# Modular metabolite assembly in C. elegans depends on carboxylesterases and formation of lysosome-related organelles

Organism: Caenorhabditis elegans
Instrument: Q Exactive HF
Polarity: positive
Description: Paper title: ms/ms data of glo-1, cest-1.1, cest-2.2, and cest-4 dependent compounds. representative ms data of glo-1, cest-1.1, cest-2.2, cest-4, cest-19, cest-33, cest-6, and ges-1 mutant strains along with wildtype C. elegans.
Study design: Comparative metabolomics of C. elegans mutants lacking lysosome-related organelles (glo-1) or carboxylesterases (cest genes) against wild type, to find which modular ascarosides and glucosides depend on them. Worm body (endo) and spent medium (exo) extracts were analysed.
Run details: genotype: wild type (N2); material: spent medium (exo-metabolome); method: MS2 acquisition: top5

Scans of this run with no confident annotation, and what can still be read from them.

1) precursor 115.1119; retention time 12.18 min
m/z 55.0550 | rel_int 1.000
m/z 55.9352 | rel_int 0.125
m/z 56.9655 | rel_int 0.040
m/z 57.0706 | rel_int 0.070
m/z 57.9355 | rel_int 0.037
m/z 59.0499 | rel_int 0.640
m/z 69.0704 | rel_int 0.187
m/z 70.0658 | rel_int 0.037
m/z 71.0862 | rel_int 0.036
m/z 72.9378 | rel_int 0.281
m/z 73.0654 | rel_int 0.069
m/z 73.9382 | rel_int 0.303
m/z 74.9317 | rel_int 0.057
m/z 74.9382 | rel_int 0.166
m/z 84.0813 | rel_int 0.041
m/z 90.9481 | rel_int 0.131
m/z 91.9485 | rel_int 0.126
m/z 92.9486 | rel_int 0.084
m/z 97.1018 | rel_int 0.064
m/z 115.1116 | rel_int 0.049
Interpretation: Likely formula C7H14O ([M+H]+, ion C7H15O+).
Assigned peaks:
55.0550 C4H7+ (C3H8O lost)
57.0706 C4H9+ (C3H6O lost)
59.0499 C3H7O+ (C4H8 lost)
69.0704 C5H9+ (C2H6O lost)
73.0654 C4H9O+ (C3H6 lost)
97.1018 C7H13+ (H2O lost)
115.1116 precursor
Possible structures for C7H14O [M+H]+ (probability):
5-Methyl-2-hexanone, CC(=O)CCC(C)C, p=0.20
Heptanal, CCCCCCC=O, p=0.09
4-methyl-2-hexanone, CCC(C)CC(C)=O, p=0.06
3-Heptanone, CCCCC(=O)CC, p=0.05
5-Methylhexan-3-one, CCC(=O)CC(C)C, p=0.03
not listed, p=0.57

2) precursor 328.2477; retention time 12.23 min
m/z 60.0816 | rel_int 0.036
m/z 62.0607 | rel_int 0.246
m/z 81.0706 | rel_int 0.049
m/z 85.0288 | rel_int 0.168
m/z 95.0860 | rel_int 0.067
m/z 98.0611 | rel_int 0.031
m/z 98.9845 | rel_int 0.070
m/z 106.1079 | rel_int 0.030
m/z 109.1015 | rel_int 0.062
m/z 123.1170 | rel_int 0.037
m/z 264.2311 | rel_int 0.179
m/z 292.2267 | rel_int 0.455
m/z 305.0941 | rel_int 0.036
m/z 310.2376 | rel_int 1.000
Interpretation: A weak lead: NAE 16:2;O2, C18H33NO4, [M+H]+.
Assigned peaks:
62.0607 C2H8NO+
81.0706 C6H9+
85.0288 C4H5O2+
95.0860 C7H11+
109.1015 C8H13+
310.2376 C18H32NO3+ (H2O lost)

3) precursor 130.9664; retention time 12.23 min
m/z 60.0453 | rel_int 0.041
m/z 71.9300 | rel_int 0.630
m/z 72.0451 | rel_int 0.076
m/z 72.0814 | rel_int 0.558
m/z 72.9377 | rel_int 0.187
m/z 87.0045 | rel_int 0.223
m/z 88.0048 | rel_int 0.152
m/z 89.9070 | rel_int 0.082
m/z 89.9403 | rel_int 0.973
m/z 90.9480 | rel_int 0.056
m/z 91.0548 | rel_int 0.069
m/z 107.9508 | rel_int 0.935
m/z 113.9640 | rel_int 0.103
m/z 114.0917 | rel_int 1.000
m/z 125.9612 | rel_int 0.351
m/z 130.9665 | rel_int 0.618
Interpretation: Probably not a sample metabolite as such: iron adduct ion, FeC2H5NO2+.

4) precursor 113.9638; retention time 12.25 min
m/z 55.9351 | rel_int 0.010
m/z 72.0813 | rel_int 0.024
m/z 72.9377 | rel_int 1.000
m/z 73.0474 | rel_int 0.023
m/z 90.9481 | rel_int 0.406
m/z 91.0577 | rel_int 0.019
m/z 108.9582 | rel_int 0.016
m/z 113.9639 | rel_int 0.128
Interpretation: Probably not a sample metabolite as such: iron adduct ion, FeC2H4NO+.

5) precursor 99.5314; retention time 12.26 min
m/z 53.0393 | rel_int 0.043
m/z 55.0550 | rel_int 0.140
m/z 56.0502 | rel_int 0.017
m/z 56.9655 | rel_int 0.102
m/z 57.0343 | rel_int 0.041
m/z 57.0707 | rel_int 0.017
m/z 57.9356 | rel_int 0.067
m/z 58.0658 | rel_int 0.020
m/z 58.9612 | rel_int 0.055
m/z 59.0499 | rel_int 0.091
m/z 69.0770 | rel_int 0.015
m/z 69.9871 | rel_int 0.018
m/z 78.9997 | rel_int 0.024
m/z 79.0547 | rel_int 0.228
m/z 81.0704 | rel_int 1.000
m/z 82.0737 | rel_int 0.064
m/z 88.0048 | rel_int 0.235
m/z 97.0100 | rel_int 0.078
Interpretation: No annotation.

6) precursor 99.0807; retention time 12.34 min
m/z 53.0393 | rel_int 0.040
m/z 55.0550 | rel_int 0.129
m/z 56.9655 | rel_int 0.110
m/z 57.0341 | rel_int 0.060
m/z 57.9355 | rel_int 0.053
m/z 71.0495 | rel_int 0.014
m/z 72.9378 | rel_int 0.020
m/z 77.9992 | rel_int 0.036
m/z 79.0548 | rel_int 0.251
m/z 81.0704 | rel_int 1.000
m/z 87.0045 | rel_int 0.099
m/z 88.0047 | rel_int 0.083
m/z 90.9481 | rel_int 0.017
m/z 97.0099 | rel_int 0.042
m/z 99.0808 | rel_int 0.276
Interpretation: Likely formula C6H10O ([M+H]+, ion C6H11O+).
Assigned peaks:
55.0550 C4H7+ (C2H4O lost)
57.0341 C3H5O+ (C3H6 lost)
81.0704 C6H9+ (H2O lost)
99.0808 precursor
Possible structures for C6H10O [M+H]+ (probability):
Cyclohexanone, O=C1CCCCC1, p=0.10
not listed, p=0.90

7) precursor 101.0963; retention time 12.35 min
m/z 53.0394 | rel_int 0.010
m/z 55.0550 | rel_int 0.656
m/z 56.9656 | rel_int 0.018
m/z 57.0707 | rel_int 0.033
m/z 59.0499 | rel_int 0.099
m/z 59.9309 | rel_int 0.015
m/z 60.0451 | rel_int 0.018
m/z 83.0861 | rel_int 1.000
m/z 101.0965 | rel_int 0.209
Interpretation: Likely formula C6H12O ([M+H]+, ion C6H13O+).
Assigned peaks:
55.0550 C4H7+ (C2H6O lost)
59.0499 C3H7O+ (C3H6 lost)
83.0861 C6H11+ (H2O lost)
101.0965 precursor
Possible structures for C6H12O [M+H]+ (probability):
Ethyl isopropyl ketone, CCC(=O)C(C)C, p=0.12
Methyl isobutyl ketone, CC(=O)CC(C)C, p=0.03
not listed, p=0.85

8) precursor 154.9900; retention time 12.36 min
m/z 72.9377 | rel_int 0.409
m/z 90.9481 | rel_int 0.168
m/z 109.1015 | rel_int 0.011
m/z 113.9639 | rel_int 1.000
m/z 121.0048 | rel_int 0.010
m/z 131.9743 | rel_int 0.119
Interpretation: Reads as inorganic or metal-containing ion.

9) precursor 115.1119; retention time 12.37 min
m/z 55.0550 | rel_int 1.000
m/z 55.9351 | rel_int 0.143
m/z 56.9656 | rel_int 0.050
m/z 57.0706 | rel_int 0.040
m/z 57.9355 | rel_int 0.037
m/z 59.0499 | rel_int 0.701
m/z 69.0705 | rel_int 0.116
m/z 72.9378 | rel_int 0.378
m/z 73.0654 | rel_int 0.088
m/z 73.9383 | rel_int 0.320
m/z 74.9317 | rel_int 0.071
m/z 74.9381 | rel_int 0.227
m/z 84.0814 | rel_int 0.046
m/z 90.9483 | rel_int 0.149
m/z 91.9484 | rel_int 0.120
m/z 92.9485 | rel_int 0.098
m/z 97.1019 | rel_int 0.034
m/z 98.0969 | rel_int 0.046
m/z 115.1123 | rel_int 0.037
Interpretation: Likely formula C7H14O ([M+H]+, ion C7H15O+).
Assigned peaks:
55.0550 C4H7+ (C3H8O lost)
57.0706 C4H9+ (C3H6O lost)
59.0499 C3H7O+ (C4H8 lost)
69.0705 C5H9+ (C2H6O lost)
73.0654 C4H9O+ (C3H6 lost)
115.1123 precursor
Possible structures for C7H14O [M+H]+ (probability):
5-Methyl-2-hexanone, CC(=O)CCC(C)C, p=0.20
Heptanal, CCCCCCC=O, p=0.09
4-methyl-2-hexanone, CCC(C)CC(C)=O, p=0.06
3-Heptanone, CCCCC(=O)CC, p=0.05
5-Methylhexan-3-one, CCC(=O)CC(C)C, p=0.03
not listed, p=0.57

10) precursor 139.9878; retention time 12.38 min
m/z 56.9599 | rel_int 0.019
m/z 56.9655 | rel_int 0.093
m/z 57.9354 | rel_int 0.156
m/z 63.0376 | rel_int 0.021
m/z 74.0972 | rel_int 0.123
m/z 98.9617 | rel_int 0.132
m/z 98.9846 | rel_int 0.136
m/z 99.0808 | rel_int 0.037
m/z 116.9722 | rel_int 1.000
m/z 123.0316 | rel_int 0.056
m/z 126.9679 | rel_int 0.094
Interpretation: Reads as inorganic or metal-containing ion.

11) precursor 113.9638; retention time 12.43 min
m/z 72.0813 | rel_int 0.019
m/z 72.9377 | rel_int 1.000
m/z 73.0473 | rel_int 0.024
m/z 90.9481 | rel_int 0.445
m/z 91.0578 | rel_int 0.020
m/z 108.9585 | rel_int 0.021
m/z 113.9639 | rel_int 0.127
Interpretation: Probably not a sample metabolite as such: iron adduct ion, FeC2H4NO+.

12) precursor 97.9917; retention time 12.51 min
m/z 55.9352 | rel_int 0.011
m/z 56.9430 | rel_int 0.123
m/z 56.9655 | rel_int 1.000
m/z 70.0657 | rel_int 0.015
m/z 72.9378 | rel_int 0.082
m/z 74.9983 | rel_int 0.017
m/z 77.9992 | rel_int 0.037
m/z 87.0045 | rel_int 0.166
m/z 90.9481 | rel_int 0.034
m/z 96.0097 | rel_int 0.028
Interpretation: Reads as inorganic or metal-containing ion.

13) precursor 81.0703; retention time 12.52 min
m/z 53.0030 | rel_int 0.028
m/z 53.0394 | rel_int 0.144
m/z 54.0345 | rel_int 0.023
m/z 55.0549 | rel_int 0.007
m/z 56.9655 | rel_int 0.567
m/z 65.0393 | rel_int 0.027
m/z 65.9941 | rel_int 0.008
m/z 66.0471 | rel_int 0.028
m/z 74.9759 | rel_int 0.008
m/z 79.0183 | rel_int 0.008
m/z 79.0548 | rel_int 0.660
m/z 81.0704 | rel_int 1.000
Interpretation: Losses from the precursor: C2H4 to 53.0394. Low-mass fragments fit 79.0548 C6H7+.

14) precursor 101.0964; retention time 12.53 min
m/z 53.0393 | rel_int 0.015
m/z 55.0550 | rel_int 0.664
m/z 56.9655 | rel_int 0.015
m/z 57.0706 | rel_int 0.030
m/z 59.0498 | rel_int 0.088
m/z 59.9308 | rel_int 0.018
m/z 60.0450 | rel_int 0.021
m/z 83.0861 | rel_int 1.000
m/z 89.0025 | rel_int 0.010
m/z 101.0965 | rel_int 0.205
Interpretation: Likely formula C6H12O ([M+H]+, ion C6H13O+).
Assigned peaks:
55.0550 C4H7+ (C2H6O lost)
59.0498 C3H7O+ (C3H6 lost)
83.0861 C6H11+ (H2O lost)
101.0965 precursor

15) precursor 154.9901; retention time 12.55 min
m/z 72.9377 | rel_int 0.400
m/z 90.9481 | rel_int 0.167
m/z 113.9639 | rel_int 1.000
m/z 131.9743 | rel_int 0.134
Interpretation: Reads as inorganic or metal-containing ion.

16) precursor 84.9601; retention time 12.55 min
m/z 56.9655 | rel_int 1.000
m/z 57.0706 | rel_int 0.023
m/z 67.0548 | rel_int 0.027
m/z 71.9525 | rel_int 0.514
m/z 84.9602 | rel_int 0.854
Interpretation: Reads as inorganic or metal-containing ion.

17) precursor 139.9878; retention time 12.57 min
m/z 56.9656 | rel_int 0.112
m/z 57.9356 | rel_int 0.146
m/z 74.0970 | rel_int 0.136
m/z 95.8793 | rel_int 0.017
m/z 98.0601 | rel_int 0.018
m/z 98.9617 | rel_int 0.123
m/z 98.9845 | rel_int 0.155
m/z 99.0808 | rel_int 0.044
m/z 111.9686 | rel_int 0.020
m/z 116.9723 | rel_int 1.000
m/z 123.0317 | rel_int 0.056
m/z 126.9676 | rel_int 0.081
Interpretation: Reads as inorganic or metal-containing ion.

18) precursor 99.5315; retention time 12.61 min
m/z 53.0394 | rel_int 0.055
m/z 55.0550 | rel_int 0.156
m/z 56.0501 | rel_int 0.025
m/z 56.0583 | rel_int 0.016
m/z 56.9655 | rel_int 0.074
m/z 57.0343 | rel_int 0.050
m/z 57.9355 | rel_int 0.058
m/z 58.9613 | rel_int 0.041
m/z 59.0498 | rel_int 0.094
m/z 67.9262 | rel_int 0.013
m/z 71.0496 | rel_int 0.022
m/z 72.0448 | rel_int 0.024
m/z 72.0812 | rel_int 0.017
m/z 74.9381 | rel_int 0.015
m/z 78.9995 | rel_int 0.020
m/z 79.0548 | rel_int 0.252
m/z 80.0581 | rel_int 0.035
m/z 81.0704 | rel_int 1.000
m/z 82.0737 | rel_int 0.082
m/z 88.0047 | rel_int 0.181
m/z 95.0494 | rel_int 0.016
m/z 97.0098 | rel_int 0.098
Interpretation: Not annotated.

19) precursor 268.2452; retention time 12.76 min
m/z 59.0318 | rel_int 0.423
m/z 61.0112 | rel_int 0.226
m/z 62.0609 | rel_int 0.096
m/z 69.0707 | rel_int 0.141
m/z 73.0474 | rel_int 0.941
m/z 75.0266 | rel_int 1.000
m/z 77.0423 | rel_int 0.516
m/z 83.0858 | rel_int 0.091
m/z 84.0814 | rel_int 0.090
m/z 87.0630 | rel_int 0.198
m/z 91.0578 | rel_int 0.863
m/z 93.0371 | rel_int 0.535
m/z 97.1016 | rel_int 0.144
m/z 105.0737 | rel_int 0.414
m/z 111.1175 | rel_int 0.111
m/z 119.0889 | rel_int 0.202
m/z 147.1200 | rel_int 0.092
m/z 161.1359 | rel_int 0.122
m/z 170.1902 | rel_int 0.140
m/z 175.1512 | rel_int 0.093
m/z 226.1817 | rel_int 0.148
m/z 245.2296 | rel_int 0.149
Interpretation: Unknown.

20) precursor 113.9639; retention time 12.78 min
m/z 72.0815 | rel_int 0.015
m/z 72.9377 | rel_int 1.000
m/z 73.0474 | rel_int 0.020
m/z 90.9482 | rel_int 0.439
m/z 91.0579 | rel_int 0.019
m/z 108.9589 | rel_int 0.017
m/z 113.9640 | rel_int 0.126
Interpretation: Probably not a sample metabolite as such: iron adduct ion, FeC2H4NO+.

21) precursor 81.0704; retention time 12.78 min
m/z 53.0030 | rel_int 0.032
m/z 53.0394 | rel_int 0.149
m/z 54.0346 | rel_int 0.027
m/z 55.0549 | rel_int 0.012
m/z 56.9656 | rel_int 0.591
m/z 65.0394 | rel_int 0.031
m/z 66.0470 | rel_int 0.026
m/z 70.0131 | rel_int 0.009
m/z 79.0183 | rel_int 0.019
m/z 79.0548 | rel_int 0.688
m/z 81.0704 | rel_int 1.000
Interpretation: Losses from the precursor: C2H4 to 53.0394. Low-mass fragments fit 79.0548 C6H7+.

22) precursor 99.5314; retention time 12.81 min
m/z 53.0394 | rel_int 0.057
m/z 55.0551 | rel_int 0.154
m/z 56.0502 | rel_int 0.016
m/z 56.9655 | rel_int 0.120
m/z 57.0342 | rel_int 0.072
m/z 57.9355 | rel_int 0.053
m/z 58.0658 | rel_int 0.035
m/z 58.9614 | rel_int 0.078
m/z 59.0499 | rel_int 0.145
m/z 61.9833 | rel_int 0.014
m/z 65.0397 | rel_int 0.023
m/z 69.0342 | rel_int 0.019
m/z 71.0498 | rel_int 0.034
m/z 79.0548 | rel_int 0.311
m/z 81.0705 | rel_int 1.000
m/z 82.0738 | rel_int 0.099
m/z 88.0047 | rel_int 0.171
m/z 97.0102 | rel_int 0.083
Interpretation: Unassigned.
